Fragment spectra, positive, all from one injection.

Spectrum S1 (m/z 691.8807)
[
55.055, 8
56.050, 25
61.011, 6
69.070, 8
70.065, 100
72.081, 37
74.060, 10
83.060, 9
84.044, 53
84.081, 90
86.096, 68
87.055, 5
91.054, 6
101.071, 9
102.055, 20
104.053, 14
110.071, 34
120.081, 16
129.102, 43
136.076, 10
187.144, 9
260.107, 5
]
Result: By mass alone: 136.076 C8H10NO+, 129.102 C6H13N2O+, 120.081 C8H10N+, 110.071 C5H8N3+, 102.055 C4H8NO2+, 101.071 C4H9N2O+, 91.054 C7H7+, 86.096 C5H12N+, 84.081 C5H10N+, 84.044 C4H6NO+, 83.060 C4H7N2+, 74.060 C3H8NO+, 72.081 C4H10N+, 70.065 C4H8N+, 69.070 C5H9+, 56.050 C3H6N+, 55.055 C4H7+. Possible markers: 120.081 (phenylalanine immonium), 110.071 (histidine immonium), 86.096 (leucine or isoleucine immonium). No formula scored well. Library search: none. Retention time: 6.1 min.

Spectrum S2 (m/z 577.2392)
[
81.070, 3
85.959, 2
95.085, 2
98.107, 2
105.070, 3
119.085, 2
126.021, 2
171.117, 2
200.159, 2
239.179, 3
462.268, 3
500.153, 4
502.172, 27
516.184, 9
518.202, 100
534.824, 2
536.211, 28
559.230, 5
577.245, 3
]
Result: Ranked ion formulas (unconfirmed): C28H37N2O11+ 0.75. The first would be C28H36N2O11 as [M+H]+. If C28H37N2O11+: fragment formulas: 559.230 C28H35N2O10+, 536.211 C26H34NO11+, 518.202 C26H32NO10+, 502.172 C25H28NO10+. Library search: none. Retention time: 5.9 min.

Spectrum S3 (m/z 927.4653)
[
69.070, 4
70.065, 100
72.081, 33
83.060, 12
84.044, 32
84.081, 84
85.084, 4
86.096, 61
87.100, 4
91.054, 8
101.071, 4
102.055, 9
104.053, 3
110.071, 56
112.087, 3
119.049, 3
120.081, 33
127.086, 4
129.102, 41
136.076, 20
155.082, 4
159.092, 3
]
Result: By mass alone: 136.076 C8H10NO+, 129.102 C6H13N2O+, 120.081 C8H10N+, 110.071 C5H8N3+, 102.055 C4H8NO2+, 91.054 C7H7+, 86.096 C5H12N+, 84.081 C5H10N+, 84.044 C4H6NO+, 83.060 C4H7N2+, 72.081 C4H10N+, 70.065 C4H8N+. Possible markers: 136.076 (tyrosine immonium), 120.081 (phenylalanine immonium), 110.071 (histidine immonium). No formula scored well. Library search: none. Retention time: 6.2 min.

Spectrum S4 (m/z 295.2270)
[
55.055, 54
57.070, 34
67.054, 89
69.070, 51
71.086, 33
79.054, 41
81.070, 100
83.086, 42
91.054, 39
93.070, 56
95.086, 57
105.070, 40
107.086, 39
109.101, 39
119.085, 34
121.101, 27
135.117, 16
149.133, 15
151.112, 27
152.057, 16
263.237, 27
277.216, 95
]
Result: Mass differences fit H2O to 277.216. By mass alone: 151.112 C10H15O+, 149.133 C11H17+, 135.117 C10H15+, 121.101 C9H13+, 119.085 C9H11+, 109.101 C8H13+, 107.086 C8H11+, 105.070 C8H9+, 95.086 C7H11+, 93.070 C7H9+, 91.054 C7H7+, 83.086 C6H11+, 81.070 C6H9+, 79.054 C6H7+, 71.086 C5H11+, 69.070 C5H9+, 67.054 C5H7+, 57.070 C4H9+, 55.055 C4H7+. Possible markers: 91.054 (benzyl or tropylium). No formula scored well. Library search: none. Retention time: 5.8 min.

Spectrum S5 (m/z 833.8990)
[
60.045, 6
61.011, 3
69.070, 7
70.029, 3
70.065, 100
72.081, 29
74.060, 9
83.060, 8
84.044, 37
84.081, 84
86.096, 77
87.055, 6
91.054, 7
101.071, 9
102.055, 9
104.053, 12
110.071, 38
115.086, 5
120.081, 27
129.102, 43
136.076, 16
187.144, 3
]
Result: By mass alone: 136.076 C8H10NO+, 129.102 C6H13N2O+, 120.081 C8H10N+, 110.071 C5H8N3+, 102.055 C4H8NO2+, 101.071 C4H9N2O+, 91.054 C7H7+, 87.055 C3H7N2O+, 86.096 C5H12N+, 84.081 C5H10N+, 84.044 C4H6NO+, 83.060 C4H7N2+, 74.060 C3H8NO+, 72.081 C4H10N+, 70.065 C4H8N+, 69.070 C5H9+, 60.045 C2H6NO+. Possible markers: 136.076 (tyrosine immonium), 120.081 (phenylalanine immonium), 110.071 (histidine immonium). No formula scored well. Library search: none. Retention time: 6.0 min.

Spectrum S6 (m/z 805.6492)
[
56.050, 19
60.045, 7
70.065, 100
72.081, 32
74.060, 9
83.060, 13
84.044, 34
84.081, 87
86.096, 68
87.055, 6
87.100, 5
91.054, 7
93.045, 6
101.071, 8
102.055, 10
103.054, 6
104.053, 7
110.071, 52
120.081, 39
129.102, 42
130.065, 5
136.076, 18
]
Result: By mass alone: 136.076 C8H10NO+, 130.065 C9H8N+, 129.102 C6H13N2O+, 120.081 C8H10N+, 110.071 C5H8N3+, 103.054 C8H7+, 102.055 C4H8NO2+, 101.071 C4H9N2O+, 93.045 C5H5N2+, 91.054 C7H7+, 87.055 C3H7N2O+, 86.096 C5H12N+, 84.081 C5H10N+, 84.044 C4H6NO+, 83.060 C4H7N2+, 74.060 C3H8NO+, 72.081 C4H10N+, 70.065 C4H8N+, 60.045 C2H6NO+, 56.050 C3H6N+. Possible markers: 136.076 (tyrosine immonium), 120.081 (phenylalanine immonium), 110.071 (histidine immonium). No formula scored well. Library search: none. Retention time: 6.2 min.

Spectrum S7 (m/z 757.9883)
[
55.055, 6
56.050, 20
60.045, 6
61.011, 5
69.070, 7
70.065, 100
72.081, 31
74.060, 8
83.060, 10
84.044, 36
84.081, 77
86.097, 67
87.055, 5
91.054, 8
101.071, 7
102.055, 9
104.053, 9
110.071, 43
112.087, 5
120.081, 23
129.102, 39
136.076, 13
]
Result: By mass alone: 136.076 C8H10NO+, 129.102 C6H13N2O+, 120.081 C8H10N+, 112.087 C5H10N3+, 110.071 C5H8N3+, 102.055 C4H8NO2+, 101.071 C4H9N2O+, 91.054 C7H7+, 86.097 C5H12N+, 84.081 C5H10N+, 84.044 C4H6NO+, 83.060 C4H7N2+, 74.060 C3H8NO+, 72.081 C4H10N+, 70.065 C4H8N+, 69.070 C5H9+, 60.045 C2H6NO+, 56.050 C3H6N+, 55.055 C4H7+. Possible markers: 120.081 (phenylalanine immonium), 110.071 (histidine immonium), 86.097 (leucine or isoleucine immonium). No formula scored well. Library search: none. Retention time: 6.0 min.

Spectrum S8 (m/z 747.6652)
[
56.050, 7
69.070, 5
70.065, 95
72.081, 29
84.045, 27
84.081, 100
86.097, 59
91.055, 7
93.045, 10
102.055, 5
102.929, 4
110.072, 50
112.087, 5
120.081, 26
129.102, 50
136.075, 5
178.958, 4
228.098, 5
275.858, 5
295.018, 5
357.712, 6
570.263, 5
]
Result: By mass alone: 129.102 C6H13N2O+, 120.081 C8H10N+, 110.072 C5H8N3+, 93.045 C5H5N2+, 91.055 C7H7+, 86.097 C5H12N+, 84.081 C5H10N+, 84.045 C4H6NO+, 72.081 C4H10N+, 70.065 C4H8N+, 69.070 C5H9+, 56.050 C3H6N+. Possible markers: 120.081 (phenylalanine immonium), 110.072 (histidine immonium), 86.097 (leucine or isoleucine immonium). No formula scored well. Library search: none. Retention time: 6.3 min.

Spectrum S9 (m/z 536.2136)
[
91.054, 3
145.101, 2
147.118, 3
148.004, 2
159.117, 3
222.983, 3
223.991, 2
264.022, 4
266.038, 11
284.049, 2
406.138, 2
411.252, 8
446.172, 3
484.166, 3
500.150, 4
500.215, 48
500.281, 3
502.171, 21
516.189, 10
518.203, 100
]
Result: Mass differences fit H2O to 518.203. No formula scored well. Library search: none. Retention time: 5.9 min.

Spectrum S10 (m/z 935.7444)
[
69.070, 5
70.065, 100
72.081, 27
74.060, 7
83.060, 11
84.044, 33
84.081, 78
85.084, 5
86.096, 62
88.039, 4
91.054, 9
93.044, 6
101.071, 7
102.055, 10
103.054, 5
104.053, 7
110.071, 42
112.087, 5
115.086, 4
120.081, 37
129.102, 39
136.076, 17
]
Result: By mass alone: 136.076 C8H10NO+, 129.102 C6H13N2O+, 120.081 C8H10N+, 112.087 C5H10N3+, 110.071 C5H8N3+, 102.055 C4H8NO2+, 101.071 C4H9N2O+, 93.044 C5H5N2+, 91.054 C7H7+, 86.096 C5H12N+, 84.081 C5H10N+, 84.044 C4H6NO+, 83.060 C4H7N2+, 74.060 C3H8NO+, 72.081 C4H10N+, 70.065 C4H8N+. Possible markers: 136.076 (tyrosine immonium), 120.081 (phenylalanine immonium), 110.071 (histidine immonium). No formula scored well. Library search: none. Retention time: 6.0 min.

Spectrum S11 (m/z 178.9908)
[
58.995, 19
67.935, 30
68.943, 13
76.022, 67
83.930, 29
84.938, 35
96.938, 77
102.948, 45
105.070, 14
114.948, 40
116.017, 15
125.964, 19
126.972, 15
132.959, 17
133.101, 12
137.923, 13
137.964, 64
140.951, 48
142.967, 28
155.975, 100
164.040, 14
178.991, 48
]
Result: No formula scored well. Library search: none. Retention time: 5.8 min.

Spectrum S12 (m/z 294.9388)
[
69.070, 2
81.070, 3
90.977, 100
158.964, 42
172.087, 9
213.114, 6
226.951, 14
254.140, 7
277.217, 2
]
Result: Reads as inorganic or metal-containing ion. Retention time: 5.6 min.

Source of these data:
Acquired on: Q Exactive
Method: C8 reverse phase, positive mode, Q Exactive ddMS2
Run type: blank
Title: Mice GIMap Small-Intestine Positive
